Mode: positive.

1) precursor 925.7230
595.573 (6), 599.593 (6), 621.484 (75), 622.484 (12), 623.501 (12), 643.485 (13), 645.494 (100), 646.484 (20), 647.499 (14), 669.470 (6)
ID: Ion formula probably C59H98NaO6+. A better scan would help confirm this. Eluted at 1602 s.

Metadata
MS platform: LTQ Velos ETD
Sample: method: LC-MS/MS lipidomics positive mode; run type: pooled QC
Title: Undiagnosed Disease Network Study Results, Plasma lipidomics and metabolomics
